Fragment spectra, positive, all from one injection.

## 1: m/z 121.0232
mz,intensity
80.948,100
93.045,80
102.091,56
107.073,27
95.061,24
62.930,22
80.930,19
Not annotated. RT 836 s.

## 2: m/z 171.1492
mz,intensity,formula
171.149,100,C9H19N2O+ (precursor)
89.071,94,C3H9N2O+ loss of C6H10
72.045,59,C3H6NO+ loss of C6H13N
83.086,13,C6H11+ loss of C3H8N2O
58.018,2,
65.882,2,
129.918,2,
Ion C9H19N2O+, likely [M+H]+ of C9H18N2O; structure open. Confidence 0.90. RT 783 s.
Chance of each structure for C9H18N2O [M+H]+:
  3-Cyclohexyl-1,1-dimethylurea, CN(C)C(=O)NC1CCCCC1: 0.14
  none of these: 0.86

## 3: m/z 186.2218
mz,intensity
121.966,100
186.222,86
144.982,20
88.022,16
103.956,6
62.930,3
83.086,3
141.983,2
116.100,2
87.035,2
Tentative composition C12H28N+. Much of the strong signal is not assigned to this ion. RT 806 s.

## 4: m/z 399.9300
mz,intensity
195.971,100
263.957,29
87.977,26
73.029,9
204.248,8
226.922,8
Likely inorganic or metal-containing ion. Confidence 0.80. RT 802 s.

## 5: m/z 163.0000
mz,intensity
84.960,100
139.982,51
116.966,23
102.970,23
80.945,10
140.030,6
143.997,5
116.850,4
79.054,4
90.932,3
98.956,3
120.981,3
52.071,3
Likely inorganic or metal-containing ion. Confidence 0.80. RT 896 s.

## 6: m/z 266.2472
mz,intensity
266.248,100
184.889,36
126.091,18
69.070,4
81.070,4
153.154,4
No annotation. RT 636 s.

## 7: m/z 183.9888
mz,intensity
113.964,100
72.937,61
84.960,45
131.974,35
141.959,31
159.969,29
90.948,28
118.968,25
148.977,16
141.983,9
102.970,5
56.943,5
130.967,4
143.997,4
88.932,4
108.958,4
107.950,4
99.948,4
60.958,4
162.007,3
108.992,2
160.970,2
Likely inorganic or metal-containing ion. Confidence 0.80. RT 595 s.

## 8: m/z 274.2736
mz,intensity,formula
274.274,100,C16H36NO2+ (precursor)
80.948,14,
88.076,12,
256.264,4,C16H34NO+ loss of H2O
106.086,4,
57.070,3,C4H9+
178.068,2,
70.066,2,
Ion formula C16H36NO2+; adduct and structure open. Confidence 0.99. RT 832 s.

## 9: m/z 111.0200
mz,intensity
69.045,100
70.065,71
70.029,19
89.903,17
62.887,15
Unassigned. RT 781 s.

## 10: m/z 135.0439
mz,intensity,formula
107.050,100,C7H7O+ loss of CO
135.044,91,C8H7O2+ (precursor)
76.933,33,
90.948,22,
55.935,18,
51.054,17,
Ion C8H7O2+, likely [M+H]+ of C8H6O2; structure open. Confidence 0.83. RT 584 s.
Chance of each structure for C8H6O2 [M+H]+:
  Phthalaldehyde, O=Cc1ccccc1C=O: 0.25
  none of these: 0.75

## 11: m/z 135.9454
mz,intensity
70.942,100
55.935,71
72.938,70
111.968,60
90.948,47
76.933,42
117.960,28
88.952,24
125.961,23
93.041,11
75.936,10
Likely inorganic or metal-containing ion. Confidence 0.80. RT 393 s.

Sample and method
Acquired on: Q Exactive
Run type: blank
Project: ONR Primary - Rat - fecal
